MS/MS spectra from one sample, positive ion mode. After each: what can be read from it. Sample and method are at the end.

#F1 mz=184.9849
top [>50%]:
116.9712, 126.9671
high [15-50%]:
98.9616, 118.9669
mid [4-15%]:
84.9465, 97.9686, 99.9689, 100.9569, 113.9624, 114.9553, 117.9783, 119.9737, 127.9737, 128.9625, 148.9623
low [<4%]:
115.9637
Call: Likely inorganic or metal-containing ion. RT = 12.3 min

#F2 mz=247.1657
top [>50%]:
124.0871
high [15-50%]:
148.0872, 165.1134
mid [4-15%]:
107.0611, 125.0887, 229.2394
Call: Best ion formula, uncertain: C12H19N6+. RT = 12.1 min.
Annotated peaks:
m/z 107.0611 C6H7N2+
m/z 124.0871 C6H10N3+
m/z 148.0872 C8H10N3+ (loss of C4H9N3)
m/z 165.1134 C8H13N4+ (loss of C4H6N2)

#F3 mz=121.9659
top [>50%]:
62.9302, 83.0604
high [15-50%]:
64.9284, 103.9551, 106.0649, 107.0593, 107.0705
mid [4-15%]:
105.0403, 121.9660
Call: Likely inorganic or metal-containing ion. RT = 12.2 min

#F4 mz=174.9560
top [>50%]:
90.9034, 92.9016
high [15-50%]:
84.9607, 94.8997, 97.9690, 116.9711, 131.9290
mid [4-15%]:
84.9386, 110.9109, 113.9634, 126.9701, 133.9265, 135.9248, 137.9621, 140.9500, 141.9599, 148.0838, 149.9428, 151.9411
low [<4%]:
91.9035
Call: Likely inorganic or metal-containing ion. RT = 12.3 min

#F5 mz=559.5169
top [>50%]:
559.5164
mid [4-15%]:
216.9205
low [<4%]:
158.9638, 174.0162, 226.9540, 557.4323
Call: Composition C34H68N2NaO2+; not identified further. This ion alone may not settle the call. RT = 12.0 min

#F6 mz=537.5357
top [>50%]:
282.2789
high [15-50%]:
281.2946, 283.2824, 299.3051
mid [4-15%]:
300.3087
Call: [M+H]+ of C34H68N2O2; a weak lead is N-[2-(hexadecanoylamino)ethyl]hexadecanamide, CCCCCCCCCCCCCCCC(=O)NCCNC(=O)CCCCCCCCCCCCCCC or something close to it. Class: Fatty Acyls. RT = 11.5 min.
Structure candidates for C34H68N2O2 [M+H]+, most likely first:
N-[2-(hexadecanoylamino)ethyl]hexadecanamide, CCCCCCCCCCCCCCCC(=O)NCCNC(=O)CCCCCCCCCCCCCCC, p=68%
none of these, p=32%
Annotated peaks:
m/z 281.2946 C18H37N2+
m/z 282.2789 C18H36NO+
m/z 299.3051 C18H39N2O+

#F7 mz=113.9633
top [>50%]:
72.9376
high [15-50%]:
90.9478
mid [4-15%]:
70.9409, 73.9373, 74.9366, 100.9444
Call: Likely inorganic or metal-containing ion. RT = 12.3 min

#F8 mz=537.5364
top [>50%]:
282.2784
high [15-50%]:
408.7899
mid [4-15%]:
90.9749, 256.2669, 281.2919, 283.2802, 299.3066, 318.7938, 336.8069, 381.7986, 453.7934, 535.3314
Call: [M+H]+ of C34H68N2O2; a weak lead is N-[2-(hexadecanoylamino)ethyl]hexadecanamide, CCCCCCCCCCCCCCCC(=O)NCCNC(=O)CCCCCCCCCCCCCCC or something close to it. Class: Fatty Acyls. RT = 12.1 min.
Structure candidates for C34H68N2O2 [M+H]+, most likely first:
N-[2-(hexadecanoylamino)ethyl]hexadecanamide, CCCCCCCCCCCCCCCC(=O)NCCNC(=O)CCCCCCCCCCCCCCC, p=63%
none of these, p=37%
Annotated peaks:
m/z 282.2784 C18H36NO+
m/z 299.3066 C18H39N2O+

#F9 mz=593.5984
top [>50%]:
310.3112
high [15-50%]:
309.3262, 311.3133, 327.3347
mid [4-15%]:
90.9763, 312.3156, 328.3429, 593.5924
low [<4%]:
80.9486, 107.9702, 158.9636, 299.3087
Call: Best ion formula, uncertain: C38H77N2O2+. This spectrum alone may not be enough to confirm it. RT = 11.9 min.
Structure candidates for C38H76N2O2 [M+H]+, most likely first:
CCCCCCCCCCCCCCCCCC(=O)NCCNC(=O)CCCCCCCCCCCCCCCCC, p=52%
N-(2-aminoethyl)-N-octadecanoyloctadecanamide, CCCCCCCCCCCCCCCCCC(=O)N(CCN)C(=O)CCCCCCCCCCCCCCCCC, p=3%
none of these, p=45%
Annotated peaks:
m/z 309.3262 C20H41N2+
m/z 310.3112 C20H40NO+
m/z 593.5924 C38H77N2O2+ precursor

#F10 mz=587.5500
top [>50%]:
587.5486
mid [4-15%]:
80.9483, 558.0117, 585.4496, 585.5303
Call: Likely inorganic or metal-containing ion. This scan alone may not settle the call. RT = 11.6 min

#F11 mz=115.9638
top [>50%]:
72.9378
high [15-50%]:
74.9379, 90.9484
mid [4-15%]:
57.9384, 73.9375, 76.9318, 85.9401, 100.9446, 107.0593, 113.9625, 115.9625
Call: Likely inorganic or metal-containing ion. RT = 12.3 min

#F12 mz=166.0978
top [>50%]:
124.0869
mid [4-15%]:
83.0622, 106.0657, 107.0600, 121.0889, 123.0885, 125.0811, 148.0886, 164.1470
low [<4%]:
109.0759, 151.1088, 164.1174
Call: Likely formula C8H11N3O ([M+H]+, ion C8H12N3O+). This scan alone may not settle the call. RT = 12.1 min.
Annotated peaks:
m/z 106.0657 C7H8N+ (loss of CH4N2O)
m/z 107.0600 C6H7N2+ (loss of C2H5NO)
m/z 124.0869 C6H10N3+ (loss of C2H2O)

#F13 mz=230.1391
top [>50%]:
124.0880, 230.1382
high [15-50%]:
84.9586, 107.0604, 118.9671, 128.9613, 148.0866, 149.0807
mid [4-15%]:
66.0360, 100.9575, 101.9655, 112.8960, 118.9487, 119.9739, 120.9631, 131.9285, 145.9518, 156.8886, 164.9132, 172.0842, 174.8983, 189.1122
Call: Fragments with one fitting formula: 148.0866 C8H10N3+, 107.0604 C6H7N2+. RT = 12.3 min

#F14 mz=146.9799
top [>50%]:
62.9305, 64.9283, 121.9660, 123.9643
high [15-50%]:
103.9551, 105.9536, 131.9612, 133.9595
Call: Likely inorganic or metal-containing ion. RT = 12.2 min

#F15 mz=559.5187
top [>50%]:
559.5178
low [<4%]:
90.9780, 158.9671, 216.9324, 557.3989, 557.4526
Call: Composition C34H68N2NaO2+; not identified further. This ion alone may not settle the call. RT = 11.5 min

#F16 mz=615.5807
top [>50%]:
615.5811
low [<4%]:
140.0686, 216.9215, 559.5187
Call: Likely inorganic or metal-containing ion. This scan alone may not settle the call. RT = 12.0 min

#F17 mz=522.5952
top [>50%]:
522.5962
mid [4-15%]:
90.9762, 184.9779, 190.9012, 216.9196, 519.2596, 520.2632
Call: Likely inorganic or metal-containing ion. RT = 11.6 min

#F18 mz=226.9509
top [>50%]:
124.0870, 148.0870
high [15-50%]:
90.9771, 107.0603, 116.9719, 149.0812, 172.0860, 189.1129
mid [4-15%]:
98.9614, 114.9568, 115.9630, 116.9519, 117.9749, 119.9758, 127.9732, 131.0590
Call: Likely inorganic or metal-containing ion. This scan alone may not settle the call. RT = 12.2 min

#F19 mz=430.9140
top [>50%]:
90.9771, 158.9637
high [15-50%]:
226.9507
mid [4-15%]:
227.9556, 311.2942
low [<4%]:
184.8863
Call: Likely salt cluster ion: C6H6O12Na7+. RT = 12.2 min

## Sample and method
Organism or sample type: Acinonyx jubatus
Mass spectrometer: maXis
Study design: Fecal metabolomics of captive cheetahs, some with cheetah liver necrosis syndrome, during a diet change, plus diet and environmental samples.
Run details: run type: standard
Study: SEED - Cheetah diet / liver necrosis study
